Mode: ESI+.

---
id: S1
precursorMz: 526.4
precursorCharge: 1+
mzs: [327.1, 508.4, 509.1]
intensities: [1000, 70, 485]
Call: Ion formula probably C27H60NO8+. This spectrum alone may not be enough to confirm it. It comes off at 86.3 min. CE 35.

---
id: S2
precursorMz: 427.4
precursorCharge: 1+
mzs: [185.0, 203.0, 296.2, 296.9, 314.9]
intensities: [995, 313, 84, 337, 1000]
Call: Ion formula probably C26H51O4+. This spectrum alone may not be enough to confirm it. It comes off at 81.3 min. CE 35.

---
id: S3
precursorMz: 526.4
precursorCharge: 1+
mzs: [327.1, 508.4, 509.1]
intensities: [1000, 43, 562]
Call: Ion formula probably C27H60NO8+. This spectrum alone may not be enough to confirm it. It comes off at 82.4 min. CE 35.

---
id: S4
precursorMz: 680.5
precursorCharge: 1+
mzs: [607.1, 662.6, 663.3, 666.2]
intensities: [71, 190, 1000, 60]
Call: Ion formula probably C42H67NO4P+. This spectrum alone may not be enough to confirm it. It comes off at 88.4 min. CE 35.

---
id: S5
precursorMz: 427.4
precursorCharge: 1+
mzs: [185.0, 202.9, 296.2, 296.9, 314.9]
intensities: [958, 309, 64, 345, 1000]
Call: Ion formula probably C26H51O4+. This spectrum alone may not be enough to confirm it. It comes off at 81.2 min. CE 35.

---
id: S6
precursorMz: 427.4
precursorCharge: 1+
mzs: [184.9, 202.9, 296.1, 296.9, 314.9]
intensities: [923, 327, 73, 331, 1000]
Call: Ion formula probably C26H51O4+. This spectrum alone may not be enough to confirm it. It comes off at 81.4 min. CE 35.

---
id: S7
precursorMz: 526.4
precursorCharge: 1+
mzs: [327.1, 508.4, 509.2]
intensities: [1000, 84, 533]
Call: Ion formula probably C27H60NO8+. This spectrum alone may not be enough to confirm it. It comes off at 86.0 min. CE 35.

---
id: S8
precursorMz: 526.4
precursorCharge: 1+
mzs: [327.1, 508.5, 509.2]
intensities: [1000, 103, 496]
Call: Ion formula probably C27H60NO8+. This spectrum alone may not be enough to confirm it. It comes off at 87.6 min. CE 35.

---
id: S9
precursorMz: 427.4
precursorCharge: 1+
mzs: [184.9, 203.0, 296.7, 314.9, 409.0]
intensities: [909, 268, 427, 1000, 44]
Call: Ion formula probably C26H51O4+. This spectrum alone may not be enough to confirm it. It comes off at 81.5 min. CE 35.

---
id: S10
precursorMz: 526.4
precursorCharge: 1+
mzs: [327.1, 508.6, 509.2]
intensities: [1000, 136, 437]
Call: Ion formula probably C27H60NO8+. This spectrum alone may not be enough to confirm it. It comes off at 88.4 min. CE 35.

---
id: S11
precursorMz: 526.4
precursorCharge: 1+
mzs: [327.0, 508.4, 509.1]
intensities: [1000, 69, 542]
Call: Ion formula probably C27H60NO8+. This spectrum alone may not be enough to confirm it. It comes off at 83.1 min. CE 35.

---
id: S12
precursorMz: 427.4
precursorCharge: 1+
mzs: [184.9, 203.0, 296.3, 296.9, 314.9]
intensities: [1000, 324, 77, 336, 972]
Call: Ion formula probably C26H51O4+. This spectrum alone may not be enough to confirm it. It comes off at 81.4 min. CE 35.

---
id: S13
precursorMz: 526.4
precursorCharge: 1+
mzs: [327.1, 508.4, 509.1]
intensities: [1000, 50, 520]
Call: Ion formula probably C27H60NO8+. This spectrum alone may not be enough to confirm it. It comes off at 82.0 min. CE 35.

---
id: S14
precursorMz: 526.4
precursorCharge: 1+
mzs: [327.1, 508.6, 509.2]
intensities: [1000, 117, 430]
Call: Ion formula probably C27H60NO8+. This spectrum alone may not be enough to confirm it. It comes off at 85.2 min. CE 35.

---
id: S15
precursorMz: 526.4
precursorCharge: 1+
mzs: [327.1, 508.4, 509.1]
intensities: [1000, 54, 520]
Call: Ion formula probably C27H60NO8+. This spectrum alone may not be enough to confirm it. It comes off at 86.5 min. CE 35.

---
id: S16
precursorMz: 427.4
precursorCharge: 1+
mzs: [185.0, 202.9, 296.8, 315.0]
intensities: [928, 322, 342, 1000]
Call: Ion formula probably C26H51O4+. This spectrum alone may not be enough to confirm it. It comes off at 81.3 min. CE 35.

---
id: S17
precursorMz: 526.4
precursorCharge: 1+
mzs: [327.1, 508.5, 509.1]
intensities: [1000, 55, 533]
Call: Ion formula probably C27H60NO8+. This spectrum alone may not be enough to confirm it. It comes off at 85.0 min. CE 35.

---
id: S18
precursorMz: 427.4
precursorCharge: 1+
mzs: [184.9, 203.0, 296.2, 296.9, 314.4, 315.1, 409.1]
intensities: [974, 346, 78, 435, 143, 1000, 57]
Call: Ion formula probably C26H51O4+. This spectrum alone may not be enough to confirm it. It comes off at 81.6 min. CE 35.

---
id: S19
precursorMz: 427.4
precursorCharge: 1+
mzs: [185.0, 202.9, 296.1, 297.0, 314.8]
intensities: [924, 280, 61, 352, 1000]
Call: Ion formula probably C26H51O4+. This spectrum alone may not be enough to confirm it. It comes off at 81.5 min. CE 35.

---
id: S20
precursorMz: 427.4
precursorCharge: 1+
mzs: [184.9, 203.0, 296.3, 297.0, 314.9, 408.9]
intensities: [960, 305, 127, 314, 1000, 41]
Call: Ion formula probably C26H51O4+. This spectrum alone may not be enough to confirm it. It comes off at 81.2 min. CE 35.

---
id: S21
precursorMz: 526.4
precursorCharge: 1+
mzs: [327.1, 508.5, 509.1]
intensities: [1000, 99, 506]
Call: Ion formula probably C27H60NO8+. This spectrum alone may not be enough to confirm it. It comes off at 84.8 min. CE 35.

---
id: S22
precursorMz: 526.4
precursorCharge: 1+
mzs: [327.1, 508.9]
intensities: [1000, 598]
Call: Ion formula probably C27H60NO8+. This spectrum alone may not be enough to confirm it. It comes off at 86.0 min. CE 35.

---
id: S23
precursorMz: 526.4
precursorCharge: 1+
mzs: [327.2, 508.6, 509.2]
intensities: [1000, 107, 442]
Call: Ion formula probably C27H60NO8+. This spectrum alone may not be enough to confirm it. It comes off at 83.4 min. CE 35.

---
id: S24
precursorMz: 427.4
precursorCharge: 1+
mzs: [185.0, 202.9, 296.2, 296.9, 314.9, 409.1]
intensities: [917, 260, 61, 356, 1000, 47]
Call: Ion formula probably C26H51O4+. This spectrum alone may not be enough to confirm it. It comes off at 81.5 min. CE 35.

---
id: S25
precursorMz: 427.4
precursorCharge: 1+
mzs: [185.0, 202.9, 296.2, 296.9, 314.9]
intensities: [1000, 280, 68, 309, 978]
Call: Ion formula probably C26H51O4+. This spectrum alone may not be enough to confirm it. It comes off at 81.3 min. CE 35.

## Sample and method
Study organism: Solanum lycopersicum
Instrument: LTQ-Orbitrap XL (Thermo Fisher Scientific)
Sample: organism: Solanum lycopersicum; tissue: fruit; dev stage: stage 2 fruit; isolate: KTP001
Data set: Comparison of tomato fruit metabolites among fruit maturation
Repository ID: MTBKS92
